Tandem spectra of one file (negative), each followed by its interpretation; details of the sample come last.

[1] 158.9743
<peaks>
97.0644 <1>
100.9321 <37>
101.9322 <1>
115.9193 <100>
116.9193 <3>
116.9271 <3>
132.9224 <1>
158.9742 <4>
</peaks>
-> Reads as inorganic or metal-containing ion. Observed at 31.2 min. CE 21.5.

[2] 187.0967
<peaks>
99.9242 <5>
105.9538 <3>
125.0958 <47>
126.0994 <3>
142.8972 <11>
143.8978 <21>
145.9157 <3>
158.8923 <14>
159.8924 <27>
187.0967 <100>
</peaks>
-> Reads as inorganic or metal-containing ion. A better scan would help confirm this. Observed at 31.2 min. CE 21.5.

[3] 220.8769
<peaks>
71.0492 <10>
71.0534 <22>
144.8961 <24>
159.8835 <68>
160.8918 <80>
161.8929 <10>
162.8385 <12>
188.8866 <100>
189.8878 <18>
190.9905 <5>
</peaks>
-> Reads as inorganic or metal-containing ion. Observed at 31.2 min. CE 21.5.

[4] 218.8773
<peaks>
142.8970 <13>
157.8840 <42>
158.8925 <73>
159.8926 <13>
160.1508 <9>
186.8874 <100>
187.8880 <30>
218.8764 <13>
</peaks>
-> Reads as inorganic or metal-containing ion. Observed at 31.2 min. CE 21.5.

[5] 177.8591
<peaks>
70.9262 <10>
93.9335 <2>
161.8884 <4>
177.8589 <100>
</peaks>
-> Reads as inorganic or metal-containing ion. A better scan would help confirm this. Observed at 31.2 min. CE 21.5.

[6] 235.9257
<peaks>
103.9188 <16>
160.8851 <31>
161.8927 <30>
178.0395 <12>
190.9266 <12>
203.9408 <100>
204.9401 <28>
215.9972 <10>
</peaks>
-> Reads as inorganic or metal-containing ion. Observed at 31.2 min. CE 21.5.

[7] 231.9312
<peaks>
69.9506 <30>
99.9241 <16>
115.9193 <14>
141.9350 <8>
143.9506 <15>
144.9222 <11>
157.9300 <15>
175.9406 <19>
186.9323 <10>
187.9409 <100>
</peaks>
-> Reads as inorganic or metal-containing ion. Observed at 31.2 min. CE 21.5.

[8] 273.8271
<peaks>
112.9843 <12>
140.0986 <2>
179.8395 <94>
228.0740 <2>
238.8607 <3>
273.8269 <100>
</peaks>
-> Reads as inorganic or metal-containing ion. A better scan would help confirm this. Observed at 31.2 min. CE 21.5.

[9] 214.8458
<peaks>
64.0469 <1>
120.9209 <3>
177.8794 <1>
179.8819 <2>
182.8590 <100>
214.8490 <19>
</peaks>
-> Reads as inorganic or metal-containing ion. A better scan would help confirm this. The spectrum may be mixed. Observed at 31.2 min. CE 21.5.

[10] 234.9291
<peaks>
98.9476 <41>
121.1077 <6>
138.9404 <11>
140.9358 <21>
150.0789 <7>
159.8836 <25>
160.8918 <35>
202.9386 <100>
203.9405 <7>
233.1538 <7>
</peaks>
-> Reads as inorganic or metal-containing ion. Observed at 31.2 min. CE 21.5.

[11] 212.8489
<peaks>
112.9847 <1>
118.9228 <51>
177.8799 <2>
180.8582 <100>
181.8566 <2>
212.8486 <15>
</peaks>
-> Reads as inorganic or metal-containing ion. The spectrum may be mixed. Observed at 31.2 min. CE 21.5.

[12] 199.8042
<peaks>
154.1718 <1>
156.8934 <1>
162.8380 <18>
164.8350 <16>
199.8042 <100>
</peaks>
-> Reads as inorganic or metal-containing ion. A better scan would help confirm this. Observed at 31.2 min. CE 21.5.

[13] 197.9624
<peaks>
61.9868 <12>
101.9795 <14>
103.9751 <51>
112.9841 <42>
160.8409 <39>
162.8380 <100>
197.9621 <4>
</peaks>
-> Reads as inorganic or metal-containing ion. The spectrum may be mixed. Observed at 31.2 min. CE 21.5.

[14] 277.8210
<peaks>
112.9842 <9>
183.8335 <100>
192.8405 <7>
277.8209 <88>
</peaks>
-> Reads as inorganic or metal-containing ion. A better scan would help confirm this. Observed at 31.2 min. CE 21.5.

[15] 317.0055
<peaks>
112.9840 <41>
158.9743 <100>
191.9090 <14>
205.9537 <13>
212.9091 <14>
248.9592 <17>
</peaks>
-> Reads as inorganic or metal-containing ion. Observed at 31.2 min. CE 21.5.

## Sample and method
Source: Solanum lycopersicum
MS platform: Thermo Q Exactive Plus Orbitrap
Preparation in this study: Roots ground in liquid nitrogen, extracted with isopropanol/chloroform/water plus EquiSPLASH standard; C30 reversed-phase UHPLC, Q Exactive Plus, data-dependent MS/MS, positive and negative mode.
Run details: method: C30 reversed phase, negative mode; treatment: hypoxia (48 h waterlogging); material: roots; strain: Moneymaker; extract: isopropanol/chloroform/methanol lipid extraction
Study: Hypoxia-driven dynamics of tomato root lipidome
